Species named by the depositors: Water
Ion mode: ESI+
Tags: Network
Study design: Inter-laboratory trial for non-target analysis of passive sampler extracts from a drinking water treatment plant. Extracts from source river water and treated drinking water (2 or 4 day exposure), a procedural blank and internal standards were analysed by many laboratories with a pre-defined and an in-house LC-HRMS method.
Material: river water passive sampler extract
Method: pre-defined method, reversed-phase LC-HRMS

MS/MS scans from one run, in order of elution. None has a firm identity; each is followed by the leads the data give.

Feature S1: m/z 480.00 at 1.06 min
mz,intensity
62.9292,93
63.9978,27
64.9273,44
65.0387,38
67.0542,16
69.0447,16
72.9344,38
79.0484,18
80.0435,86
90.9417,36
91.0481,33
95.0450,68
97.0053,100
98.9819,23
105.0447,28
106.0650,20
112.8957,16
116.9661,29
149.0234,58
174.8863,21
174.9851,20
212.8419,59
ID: Reads as inorganic or metal-containing ion. This scan alone may not settle the call.

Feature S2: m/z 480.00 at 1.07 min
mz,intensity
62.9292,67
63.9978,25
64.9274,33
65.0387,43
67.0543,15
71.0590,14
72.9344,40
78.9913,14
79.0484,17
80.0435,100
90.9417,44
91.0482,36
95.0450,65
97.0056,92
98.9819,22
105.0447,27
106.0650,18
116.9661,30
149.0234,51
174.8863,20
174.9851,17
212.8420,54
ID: Reads as inorganic or metal-containing ion. This scan alone may not settle the call.

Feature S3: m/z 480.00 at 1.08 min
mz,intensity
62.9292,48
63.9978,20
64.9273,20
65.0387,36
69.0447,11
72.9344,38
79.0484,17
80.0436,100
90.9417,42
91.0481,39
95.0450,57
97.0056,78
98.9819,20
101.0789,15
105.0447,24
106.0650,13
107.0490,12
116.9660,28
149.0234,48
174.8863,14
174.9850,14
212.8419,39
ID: Reads as inorganic or metal-containing ion. This scan alone may not settle the call.

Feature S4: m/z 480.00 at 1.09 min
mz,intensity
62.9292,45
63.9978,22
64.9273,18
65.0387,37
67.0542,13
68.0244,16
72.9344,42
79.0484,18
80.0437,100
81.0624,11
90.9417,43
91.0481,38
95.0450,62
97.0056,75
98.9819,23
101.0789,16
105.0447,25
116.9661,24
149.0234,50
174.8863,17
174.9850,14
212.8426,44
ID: Reads as inorganic or metal-containing ion. This scan alone may not settle the call.

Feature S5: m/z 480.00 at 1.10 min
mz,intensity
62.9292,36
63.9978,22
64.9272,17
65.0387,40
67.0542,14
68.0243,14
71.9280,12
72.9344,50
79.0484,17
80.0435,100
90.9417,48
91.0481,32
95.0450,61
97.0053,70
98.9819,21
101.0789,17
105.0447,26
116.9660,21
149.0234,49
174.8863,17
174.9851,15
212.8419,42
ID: Reads as inorganic or metal-containing ion. This scan alone may not settle the call.

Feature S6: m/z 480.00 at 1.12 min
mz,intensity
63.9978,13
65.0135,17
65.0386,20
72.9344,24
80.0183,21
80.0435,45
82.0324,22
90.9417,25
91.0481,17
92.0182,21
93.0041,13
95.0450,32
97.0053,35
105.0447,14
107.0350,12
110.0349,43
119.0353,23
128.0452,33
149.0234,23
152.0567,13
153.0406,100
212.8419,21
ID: Reads as inorganic or metal-containing ion. This scan alone may not settle the call.

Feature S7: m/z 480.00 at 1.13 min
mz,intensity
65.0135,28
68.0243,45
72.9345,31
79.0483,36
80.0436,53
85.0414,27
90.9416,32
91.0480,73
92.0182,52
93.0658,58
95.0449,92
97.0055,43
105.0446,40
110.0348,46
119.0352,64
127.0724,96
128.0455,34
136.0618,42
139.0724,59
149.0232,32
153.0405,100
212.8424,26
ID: Reads as inorganic or metal-containing ion. This scan alone may not settle the call.

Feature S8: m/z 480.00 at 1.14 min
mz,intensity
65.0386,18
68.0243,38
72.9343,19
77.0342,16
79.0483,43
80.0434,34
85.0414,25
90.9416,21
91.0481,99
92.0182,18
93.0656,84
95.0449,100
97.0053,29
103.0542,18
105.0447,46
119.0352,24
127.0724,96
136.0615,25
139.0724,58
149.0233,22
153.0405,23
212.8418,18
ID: Reads as inorganic or metal-containing ion. This scan alone may not settle the call.
